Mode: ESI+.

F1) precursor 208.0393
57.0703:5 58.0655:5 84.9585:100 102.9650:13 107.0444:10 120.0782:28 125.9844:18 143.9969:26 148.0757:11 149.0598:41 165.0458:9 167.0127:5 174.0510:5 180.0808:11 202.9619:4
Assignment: Reads as inorganic or metal-containing ion. tR 10.7 min.

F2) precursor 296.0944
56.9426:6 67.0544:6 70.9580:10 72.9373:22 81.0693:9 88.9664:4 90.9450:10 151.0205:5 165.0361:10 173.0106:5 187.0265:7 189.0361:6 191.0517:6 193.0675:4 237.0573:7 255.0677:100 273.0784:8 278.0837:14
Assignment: Reads as iron adduct ion (FeC14H21N2Na+). tR 11.2 min.

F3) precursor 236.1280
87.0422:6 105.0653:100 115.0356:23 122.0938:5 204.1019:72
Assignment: Best ion formula, uncertain: C13H18NO3+. The call may need more than this one scan. Much of the strong signal is not assigned to this ion. tR 11.2 min.

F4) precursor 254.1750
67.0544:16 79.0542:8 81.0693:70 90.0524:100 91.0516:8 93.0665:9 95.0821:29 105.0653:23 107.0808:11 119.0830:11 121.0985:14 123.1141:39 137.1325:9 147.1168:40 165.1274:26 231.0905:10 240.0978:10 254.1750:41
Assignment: The ion is C14H24NO3+. Another ion of the same compound would help confirm this. Much of the strong signal is not assigned to this ion. tR 10.6 min.

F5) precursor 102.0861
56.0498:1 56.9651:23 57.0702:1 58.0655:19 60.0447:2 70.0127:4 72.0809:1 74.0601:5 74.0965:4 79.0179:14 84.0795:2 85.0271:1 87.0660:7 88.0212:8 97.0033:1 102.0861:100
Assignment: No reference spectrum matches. No formula scored well. tR 10.9 min.

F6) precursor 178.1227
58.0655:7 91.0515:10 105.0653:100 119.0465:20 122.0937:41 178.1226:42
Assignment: The ion is C11H16NO+. A better scan would help confirm this. Much of the strong signal is not assigned to this ion. tR 11.0 min.

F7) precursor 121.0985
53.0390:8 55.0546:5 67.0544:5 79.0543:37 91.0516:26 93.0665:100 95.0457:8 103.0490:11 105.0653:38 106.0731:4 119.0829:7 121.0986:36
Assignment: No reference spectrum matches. No formula scored well. Losses from the precursor: C2H4 to 93.0665. By mass alone: 105.0653 C3H9N2O2+. tR 11.2 min.

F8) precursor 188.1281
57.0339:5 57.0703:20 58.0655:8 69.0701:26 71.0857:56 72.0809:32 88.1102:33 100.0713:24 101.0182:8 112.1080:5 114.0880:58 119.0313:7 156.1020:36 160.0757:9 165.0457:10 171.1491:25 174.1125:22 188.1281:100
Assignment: C9H18NO3+; most likely C9H17NO3 as [M+H]+. No structure assigned. tR 10.6 min.
Peaks:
188.1281 C9H18NO3+ precursor
174.1125 C8H16NO3+
156.1020 C8H14NO2+
72.0809 C4H10N+
71.0857 C5H11+
69.0701 C5H9+
58.0655 C3H8N+
57.0703 C4H9+
57.0339 C3H5O+

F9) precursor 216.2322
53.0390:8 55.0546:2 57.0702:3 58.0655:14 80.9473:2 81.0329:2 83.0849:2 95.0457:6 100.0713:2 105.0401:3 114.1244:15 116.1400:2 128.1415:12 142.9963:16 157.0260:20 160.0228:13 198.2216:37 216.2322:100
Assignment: C13H30NO+; most likely C13H29NO as [M+H]+. No structure assigned. tR 10.8 min.

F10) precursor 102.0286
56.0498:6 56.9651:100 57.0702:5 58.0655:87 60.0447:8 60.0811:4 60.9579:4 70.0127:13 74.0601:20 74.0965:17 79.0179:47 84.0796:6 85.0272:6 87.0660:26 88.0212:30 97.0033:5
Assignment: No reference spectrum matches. No formula scored well. tR 10.7 min.

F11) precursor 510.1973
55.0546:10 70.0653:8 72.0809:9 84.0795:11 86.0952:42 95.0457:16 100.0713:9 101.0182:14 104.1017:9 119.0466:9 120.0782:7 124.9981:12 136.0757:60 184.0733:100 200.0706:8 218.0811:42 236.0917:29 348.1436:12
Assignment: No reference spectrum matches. No formula scored well. Losses from the precursor: C6H10O5 to 348.1436. By mass alone: 72.0809 C4H10N+, 70.0653 C4H8N+. tR 10.7 min.

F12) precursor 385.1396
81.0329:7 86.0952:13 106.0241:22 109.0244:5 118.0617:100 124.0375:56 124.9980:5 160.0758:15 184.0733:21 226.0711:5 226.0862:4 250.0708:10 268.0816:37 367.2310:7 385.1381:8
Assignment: Tentatively O=C(OCC1OC(n2ccc3ccccc32)C(O)C(O)C1O)c1cccnc1 or a related isomer (C20H20N2O6, [M+H]+). tR 10.8 min.

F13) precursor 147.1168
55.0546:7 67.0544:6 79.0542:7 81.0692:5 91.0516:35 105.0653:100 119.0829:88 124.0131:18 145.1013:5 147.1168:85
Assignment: The ion is C11H15+. Another ion of the same compound would help confirm this. Much of the strong signal is not assigned to this ion. tR 11.2 min.

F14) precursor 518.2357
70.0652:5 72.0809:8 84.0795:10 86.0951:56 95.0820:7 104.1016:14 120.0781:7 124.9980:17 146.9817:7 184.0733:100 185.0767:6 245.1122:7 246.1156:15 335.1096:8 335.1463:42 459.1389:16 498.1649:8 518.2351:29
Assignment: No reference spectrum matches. No formula scored well. By mass alone: 72.0809 C4H10N+, 70.0652 C4H8N+. tR 11.1 min.

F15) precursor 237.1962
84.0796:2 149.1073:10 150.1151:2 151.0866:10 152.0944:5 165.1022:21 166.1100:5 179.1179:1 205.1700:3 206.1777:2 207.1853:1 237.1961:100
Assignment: Best ion formula, uncertain: C14H25N2O+. tR 10.7 min.
Peaks:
237.1961 C14H25N2O+ precursor
207.1853 C13H23N2+
179.1179 C10H15N2O+
166.1100 C9H14N2O+•
165.1022 C9H13N2O+
152.0944 C8H12N2O+•
151.0866 C8H11N2O+
149.1073 C9H13N2+
84.0796 C5H10N+

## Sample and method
Species: Caenorhabditis elegans
Mass spectrometer: Q Exactive HF
Genotype: cest-33 mutant
Material: worm body (endo-metabolome)
Method: positive ion mode
Dataset: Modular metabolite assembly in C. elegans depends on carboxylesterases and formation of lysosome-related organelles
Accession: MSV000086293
